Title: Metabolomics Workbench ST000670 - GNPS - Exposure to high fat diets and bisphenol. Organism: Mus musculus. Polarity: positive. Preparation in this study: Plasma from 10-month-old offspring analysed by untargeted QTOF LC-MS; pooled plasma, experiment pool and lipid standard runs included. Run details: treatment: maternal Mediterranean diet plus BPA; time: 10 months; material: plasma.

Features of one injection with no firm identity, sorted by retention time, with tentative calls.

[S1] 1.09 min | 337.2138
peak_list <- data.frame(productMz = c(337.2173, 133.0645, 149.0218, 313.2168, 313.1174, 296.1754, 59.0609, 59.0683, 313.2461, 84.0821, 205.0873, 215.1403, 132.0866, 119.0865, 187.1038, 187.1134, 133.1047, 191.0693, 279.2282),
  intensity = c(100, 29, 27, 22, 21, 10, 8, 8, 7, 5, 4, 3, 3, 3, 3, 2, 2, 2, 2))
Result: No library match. No formula scored well. Fragments with one fitting formula: 119.0865 C9H11+, 59.0609 C2H7N2+.

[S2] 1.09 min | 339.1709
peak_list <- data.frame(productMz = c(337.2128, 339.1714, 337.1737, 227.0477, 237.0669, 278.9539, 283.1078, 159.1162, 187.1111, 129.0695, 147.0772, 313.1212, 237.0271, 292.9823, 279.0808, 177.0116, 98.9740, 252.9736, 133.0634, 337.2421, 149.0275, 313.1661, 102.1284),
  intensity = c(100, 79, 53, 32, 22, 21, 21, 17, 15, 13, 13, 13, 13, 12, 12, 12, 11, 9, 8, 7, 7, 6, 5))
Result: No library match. No formula scored well. Neutral losses: C4H8 to 283.1078. Fragments with one fitting formula: 159.1162 C12H15+, 129.0695 C10H9+, 102.1284 C6H16N+.

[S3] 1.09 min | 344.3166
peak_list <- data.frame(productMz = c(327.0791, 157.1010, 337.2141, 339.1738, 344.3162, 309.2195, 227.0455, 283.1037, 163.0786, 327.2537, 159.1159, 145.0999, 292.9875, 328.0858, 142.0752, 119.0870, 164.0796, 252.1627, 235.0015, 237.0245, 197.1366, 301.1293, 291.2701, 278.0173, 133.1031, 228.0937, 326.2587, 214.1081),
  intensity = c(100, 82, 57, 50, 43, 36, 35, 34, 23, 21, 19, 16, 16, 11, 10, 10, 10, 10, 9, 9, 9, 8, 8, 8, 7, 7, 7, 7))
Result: Tentative composition C20H42NO3+. A better scan would help confirm this. Some main peaks are unassigned, so the spectrum may be mixed.

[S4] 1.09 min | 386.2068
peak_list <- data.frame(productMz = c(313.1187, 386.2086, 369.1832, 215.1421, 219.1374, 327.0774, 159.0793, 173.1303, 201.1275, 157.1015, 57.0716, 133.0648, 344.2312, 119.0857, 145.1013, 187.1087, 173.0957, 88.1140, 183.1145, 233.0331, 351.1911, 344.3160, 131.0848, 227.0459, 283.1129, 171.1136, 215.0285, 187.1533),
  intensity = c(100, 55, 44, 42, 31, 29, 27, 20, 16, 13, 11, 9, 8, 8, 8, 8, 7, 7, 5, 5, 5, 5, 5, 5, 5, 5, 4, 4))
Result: Tentative composition C21H28N3O4+. A better scan would help confirm this.
Assigned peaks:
- 119.0857 C9H11+
- 131.0848 C10H11+
- 133.0648 C9H9O+
- 145.1013 C11H13+
- 157.1015 C12H13+
- 159.0793 C11H11O+
- 171.1136 C8H15N2O2+
- 173.0957 C12H13O+
- 187.1087 C8H15N2O3+ (C13H13NO lost)
- 201.1275 C14H17O+ (C7H11N3O3 lost)
- 215.1421 C15H19O+ (C6H9N3O3 lost)
- 219.1374 C14H19O2+ (C7H9N3O2 lost)
- 227.0459 C12H7N2O3+ (C9H21NO lost)
- 313.1187 C17H17N2O4+ (C4H11N lost)
- 369.1832 C21H25N2O4+ (NH3 lost)
- 386.2086 C21H28N3O4+ (precursor)

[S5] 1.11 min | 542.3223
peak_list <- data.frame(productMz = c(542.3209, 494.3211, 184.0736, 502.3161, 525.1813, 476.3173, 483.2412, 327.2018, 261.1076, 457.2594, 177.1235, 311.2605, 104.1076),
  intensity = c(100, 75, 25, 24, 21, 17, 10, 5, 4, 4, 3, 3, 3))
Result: Tentative composition C26H50NNaO7P+.

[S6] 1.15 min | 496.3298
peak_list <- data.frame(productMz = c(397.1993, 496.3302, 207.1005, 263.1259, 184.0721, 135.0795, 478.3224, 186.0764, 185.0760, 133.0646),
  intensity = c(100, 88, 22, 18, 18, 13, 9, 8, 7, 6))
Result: Tentative composition C27H46NO7+. The call may need more than this one scan.

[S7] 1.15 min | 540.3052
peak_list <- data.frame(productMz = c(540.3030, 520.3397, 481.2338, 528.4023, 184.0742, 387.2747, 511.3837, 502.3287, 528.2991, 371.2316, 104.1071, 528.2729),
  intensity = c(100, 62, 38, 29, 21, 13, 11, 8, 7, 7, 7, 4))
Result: Tentative composition C26H48NNaO7P+.

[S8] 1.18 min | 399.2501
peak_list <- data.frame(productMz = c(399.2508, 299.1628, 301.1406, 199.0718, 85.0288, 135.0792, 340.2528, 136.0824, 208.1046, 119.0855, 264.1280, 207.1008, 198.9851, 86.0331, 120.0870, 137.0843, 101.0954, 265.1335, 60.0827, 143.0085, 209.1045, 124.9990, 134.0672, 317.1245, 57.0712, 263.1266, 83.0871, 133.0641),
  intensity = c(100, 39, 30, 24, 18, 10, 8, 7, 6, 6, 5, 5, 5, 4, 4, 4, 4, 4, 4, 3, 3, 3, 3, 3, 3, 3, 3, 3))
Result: Tentatively Tri(butoxyethyl)phosphate, CCCCOCCOP(=O)(OCCOCCCC)OCCOCCCC or a related isomer (C18H39O7P, [M+H]+).
Assigned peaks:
- 85.0288 C4H5O2+
- 101.0954 C6H13O+
- 119.0855 C9H11+
- 124.9990 C2H6O4P+
- 133.0641 C9H9O+
- 135.0792 C9H11O+
- 199.0718 C6H16O5P+
- 207.1008 C12H15O3+ (C6H25O4P lost)
- 299.1628 C12H28O6P+ (C6H12O lost)
- 301.1406 C11H26O7P+ (C7H14 lost)
- 399.2508 C18H40O7P+ (precursor)
Possible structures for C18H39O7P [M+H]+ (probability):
- Tri(butoxyethyl)phosphate, CCCCOCCOP(=O)(OCCOCCCC)OCCOCCCC, p=67%
- tris[1-(2-methylpropoxy)ethyl] phosphate, CC(C)COC(C)OP(=O)(OC(C)OCC(C)C)OC(C)OCC(C)C, p=5%
- not listed, p=28%

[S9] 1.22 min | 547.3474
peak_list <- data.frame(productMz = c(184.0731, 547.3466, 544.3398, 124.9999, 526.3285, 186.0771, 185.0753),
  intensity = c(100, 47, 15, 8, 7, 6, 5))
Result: Tentatively the lipid LPC 19:4 (C27H48NO7P, [M+NH4]+).
Assigned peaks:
- 124.9999 C2H6O4P+
- 184.0731 C5H15NO4P+
- 547.3466 C27H52N2O7P+ (precursor)

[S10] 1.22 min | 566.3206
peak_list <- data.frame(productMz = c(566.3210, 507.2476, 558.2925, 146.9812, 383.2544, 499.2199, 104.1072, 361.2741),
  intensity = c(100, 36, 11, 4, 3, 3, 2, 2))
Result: Likely formula C28H50NO7P ([M+Na]+, ion C28H50NNaO7P+).
Assigned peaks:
- 104.1072 C5H14NO+
- 146.9812 C2H5NaO4P+
- 361.2741 C23H37O3+
- 507.2476 C25H41NaO7P+ (C3H9N lost)
- 566.3210 C28H50NNaO7P+ (precursor)

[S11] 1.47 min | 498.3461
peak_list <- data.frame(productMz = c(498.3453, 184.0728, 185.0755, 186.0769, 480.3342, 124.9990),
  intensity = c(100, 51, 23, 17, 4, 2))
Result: Tentative composition C24H51NO7P+. The selected precursor is its M+2 isotope peak.

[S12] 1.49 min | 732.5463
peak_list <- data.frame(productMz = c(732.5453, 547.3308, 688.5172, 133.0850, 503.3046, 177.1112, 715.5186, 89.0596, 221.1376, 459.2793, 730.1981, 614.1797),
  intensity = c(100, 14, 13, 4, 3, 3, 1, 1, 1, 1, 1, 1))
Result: Likely formula C36H74O13 ([M+NH4]+, ion C36H78NO13+). Likely class: Organooxygen compounds. A better scan would help confirm this.
Assigned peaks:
- 89.0596 C4H9O2+
- 133.0850 C6H13O3+
- 177.1112 C8H17O4+
- 221.1376 C10H21O5+
- 459.2793 C20H43O11+
- 503.3046 C22H47O12+
- 547.3308 C24H51O13+ (C12H27N lost)
- 715.5186 C36H75O13+ (NH3 lost)
- 732.5453 C36H78NO13+ (precursor)
Possible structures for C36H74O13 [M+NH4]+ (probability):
- CCCCCCCCCCCCOCCOCCOCCOCCOCCOCCOCCOCCOCCOCCOCCOCCO, p=28%
- CCCCCCCCCCC(C)OCCOCCOCCOCCOCCOCCOCCOCCOCCOCCOCCOCCO (in silico), p=3%
- not listed, p=69%

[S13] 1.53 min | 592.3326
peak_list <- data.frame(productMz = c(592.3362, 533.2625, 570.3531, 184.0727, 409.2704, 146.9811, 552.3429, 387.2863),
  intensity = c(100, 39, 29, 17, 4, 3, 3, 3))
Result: Tentatively the lipid LPC 22:5 (C30H52NO7P, [M+Na]+).
Assigned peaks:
- 146.9811 C2H5NaO4P+
- 533.2625 C27H43NaO7P+ (C3H9N lost)
- 592.3362 C30H52NNaO7P+ (precursor)

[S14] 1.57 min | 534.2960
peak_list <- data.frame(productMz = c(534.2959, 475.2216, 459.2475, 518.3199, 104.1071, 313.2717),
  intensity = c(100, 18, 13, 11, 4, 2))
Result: Tentatively the lipid LPC 16:0 (C24H50NO7P, [M+K]+).
Assigned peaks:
- 104.1071 C5H14NO+
- 313.2717 C19H37O3+
- 475.2216 C21H41KO7P+ (C3H9N lost)
- 534.2959 C24H50KNO7P+ (precursor)

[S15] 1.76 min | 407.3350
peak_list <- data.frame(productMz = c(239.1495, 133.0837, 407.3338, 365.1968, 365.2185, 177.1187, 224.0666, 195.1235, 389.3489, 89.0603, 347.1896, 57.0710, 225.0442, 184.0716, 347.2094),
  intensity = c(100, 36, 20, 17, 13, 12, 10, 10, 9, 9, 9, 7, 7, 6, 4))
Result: Likely formula C22H46O6 ([M+H]+, ion C22H47O6+). Likely class: Organooxygen compounds. A better scan would help confirm this.
Assigned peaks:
- 195.1235 C8H19O5+
- 239.1495 C10H23O6+ (C12H24 lost)
- 407.3338 C22H47O6+ (precursor)
Possible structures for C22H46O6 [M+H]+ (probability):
- Laureth-5, CCCCCCCCCCCCOCCOCCOCCOCCOCCO, p=30%
- not listed, p=70%
